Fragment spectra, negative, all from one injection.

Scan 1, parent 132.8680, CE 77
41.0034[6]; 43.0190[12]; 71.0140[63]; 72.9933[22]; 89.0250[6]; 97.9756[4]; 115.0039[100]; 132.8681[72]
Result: No confident match or formula. The spectrum may be mixed. RT = 13.6 min

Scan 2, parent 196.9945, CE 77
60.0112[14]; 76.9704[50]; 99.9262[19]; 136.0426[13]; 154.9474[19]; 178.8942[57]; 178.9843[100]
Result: Likely inorganic or metal-containing ion. RT = 13.6 min

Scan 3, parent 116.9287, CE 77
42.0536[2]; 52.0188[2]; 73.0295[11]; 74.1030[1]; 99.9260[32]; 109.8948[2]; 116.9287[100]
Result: Unassigned. RT = 13.6 min

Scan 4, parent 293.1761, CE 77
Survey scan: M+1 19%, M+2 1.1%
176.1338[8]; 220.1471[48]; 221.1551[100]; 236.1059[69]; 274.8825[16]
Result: Tentative formulas, best first: C17H25O4- (score 0.88, explains 79%). RT = 13.6 min

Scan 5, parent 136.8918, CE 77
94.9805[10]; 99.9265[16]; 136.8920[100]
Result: Likely inorganic or metal-containing ion. This scan alone may not settle the call. The spectrum may be mixed. RT = 13.6 min

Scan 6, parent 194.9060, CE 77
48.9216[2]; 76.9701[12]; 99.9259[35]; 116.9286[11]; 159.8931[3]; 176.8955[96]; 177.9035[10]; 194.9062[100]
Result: Likely inorganic or metal-containing ion. RT = 13.6 min

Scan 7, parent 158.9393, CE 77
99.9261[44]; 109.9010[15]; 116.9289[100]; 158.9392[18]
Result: Likely inorganic or metal-containing ion. This scan alone may not settle the call. RT = 13.6 min

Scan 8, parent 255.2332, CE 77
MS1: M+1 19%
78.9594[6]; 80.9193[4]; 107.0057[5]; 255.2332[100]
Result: Tentative composition C16H31O2-. RT = 13.6 min

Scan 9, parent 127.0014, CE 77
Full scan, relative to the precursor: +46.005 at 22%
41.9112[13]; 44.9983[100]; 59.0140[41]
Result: Likely salt cluster ion: C3H4O4Na-. This scan alone may not settle the call. RT = 13.6 min

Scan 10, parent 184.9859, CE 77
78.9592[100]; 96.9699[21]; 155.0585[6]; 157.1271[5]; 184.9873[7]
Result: Tentatively 2-phosphoglyceric acid, O=C(O)C(CO)OP(=O)(O)O or a related isomer (C3H7O7P, [M-H]-). RT = 13.7 min.
Chance of each structure for C3H7O7P [M-H]-: 3-phosphoglyceric acid, O=C(O)C(O)COP(=O)(O)O, p=30%; 2-phosphoglyceric acid, O=C(O)C(CO)OP(=O)(O)O, p=14%; (1,2-dihydroxy-3-oxopropyl) dihydrogen phosphate, O=CC(O)C(O)OP(=O)(O)O, p=3%; not listed, p=53%
Peak assignments: 78.9592: O3P-; 96.9699: H2O4P-; 184.9873: C3H6O7P- precursor

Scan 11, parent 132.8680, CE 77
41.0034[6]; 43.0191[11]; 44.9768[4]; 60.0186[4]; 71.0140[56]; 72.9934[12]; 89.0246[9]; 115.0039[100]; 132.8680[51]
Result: No annotation. The spectrum may be mixed. RT = 13.7 min

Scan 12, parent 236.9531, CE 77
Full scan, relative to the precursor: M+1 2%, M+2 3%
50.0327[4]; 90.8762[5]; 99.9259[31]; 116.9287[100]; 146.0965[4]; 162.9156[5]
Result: Likely metal adduct ion. RT = 13.7 min

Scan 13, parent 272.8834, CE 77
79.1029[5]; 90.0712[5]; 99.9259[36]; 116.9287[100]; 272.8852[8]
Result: Likely inorganic or metal-containing ion. RT = 13.7 min

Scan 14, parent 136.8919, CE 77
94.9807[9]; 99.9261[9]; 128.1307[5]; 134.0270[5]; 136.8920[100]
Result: Likely inorganic or metal-containing ion. This scan alone may not settle the call. The spectrum may be mixed. RT = 13.7 min

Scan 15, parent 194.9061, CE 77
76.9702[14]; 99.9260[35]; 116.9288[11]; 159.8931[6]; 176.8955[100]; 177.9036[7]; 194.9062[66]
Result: Likely inorganic or metal-containing ion. RT = 13.7 min

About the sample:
Mass spectrometer: Thermo Orbitrap Exploris 240
Run type: pooled QC
Sample: material: Bacterial cells
Data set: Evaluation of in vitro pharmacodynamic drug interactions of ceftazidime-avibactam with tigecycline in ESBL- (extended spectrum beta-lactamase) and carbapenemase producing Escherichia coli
